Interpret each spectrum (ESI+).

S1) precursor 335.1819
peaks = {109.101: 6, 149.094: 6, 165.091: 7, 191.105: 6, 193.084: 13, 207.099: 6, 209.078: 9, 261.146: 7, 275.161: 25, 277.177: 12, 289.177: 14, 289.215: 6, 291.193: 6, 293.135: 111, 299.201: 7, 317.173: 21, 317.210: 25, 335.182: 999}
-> Ion C17H28NaO5+, likely [M+Na]+ of C17H28O5; structure open. (p = 0.73). Elutes at 7.6 min.
Peak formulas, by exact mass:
m/z 109.101 C8H13+
m/z 165.091 C10H13O2+
m/z 191.105 C12H15O2+
m/z 193.084 C9H14NaO3+
m/z 207.099 C10H16NaO3+
m/z 209.078 C9H14NaO4+
m/z 275.161 C15H24NaO3+ (loss of C2H4O2)
m/z 277.177 C15H26NaO3+ (loss of C2H2O2)
m/z 291.193 C16H28NaO3+ (loss of CO2)
m/z 293.135 C14H22NaO5+ (loss of C3H6)
m/z 335.182 C17H28NaO5+ precursor

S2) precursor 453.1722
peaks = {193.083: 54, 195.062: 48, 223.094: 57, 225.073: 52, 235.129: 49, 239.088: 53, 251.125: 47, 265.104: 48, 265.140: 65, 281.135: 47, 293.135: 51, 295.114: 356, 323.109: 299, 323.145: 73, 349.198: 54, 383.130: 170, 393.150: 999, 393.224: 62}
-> Tentative composition C20H30NaO10+. (p = 0.71). Elutes at 7.8 min.
Peak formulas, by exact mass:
m/z 193.083 C9H14NaO3+
m/z 195.062 C8H12NaO4+
m/z 223.094 C10H16NaO4+
m/z 225.073 C9H14NaO5+
m/z 235.129 C12H20NaO3+
m/z 239.088 C10H16NaO5+
m/z 251.125 C12H20NaO4+
m/z 265.104 C12H18NaO5+
m/z 265.140 C13H22NaO4+
m/z 281.135 C13H22NaO5+
m/z 293.135 C14H22NaO5+
m/z 295.114 C13H20NaO6+
m/z 323.109 C14H20NaO7+
m/z 323.145 C15H24NaO6+
m/z 383.130 C16H24NaO9+ (loss of C4H6O)
m/z 393.150 C18H26NaO8+ (loss of C2H4O2)

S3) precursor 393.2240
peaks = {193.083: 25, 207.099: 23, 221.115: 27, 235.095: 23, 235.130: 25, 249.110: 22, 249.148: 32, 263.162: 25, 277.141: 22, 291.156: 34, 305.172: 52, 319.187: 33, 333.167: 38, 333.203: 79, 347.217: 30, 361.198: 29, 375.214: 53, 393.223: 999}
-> Tentative composition C20H34NaO6+. (p = 0.69). Elutes at 7.8 min.
Peak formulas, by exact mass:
m/z 193.083 C9H14NaO3+
m/z 207.099 C10H16NaO3+
m/z 221.115 C11H18NaO3+
m/z 235.130 C12H20NaO3+
m/z 249.148 C15H21O3+
m/z 291.156 C15H24NaO4+
m/z 305.172 C16H26NaO4+ (loss of C4H8O2)
m/z 319.187 C17H28NaO4+ (loss of C3H6O2)
m/z 333.167 C17H26NaO5+ (loss of C3H8O)
m/z 333.203 C18H30NaO4+ (loss of C2H4O2)
m/z 347.217 C19H32NaO4+ (loss of CH2O2)
m/z 361.198 C19H30NaO5+ (loss of CH4O)
m/z 375.214 C20H32NaO5+ (loss of H2O)
m/z 393.223 C20H34NaO6+ precursor

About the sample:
Source given for the study: environmental samples
Mass spectrometer: LTQ Orbitrap Elite
Material: sea spray aerosol on filter
Study: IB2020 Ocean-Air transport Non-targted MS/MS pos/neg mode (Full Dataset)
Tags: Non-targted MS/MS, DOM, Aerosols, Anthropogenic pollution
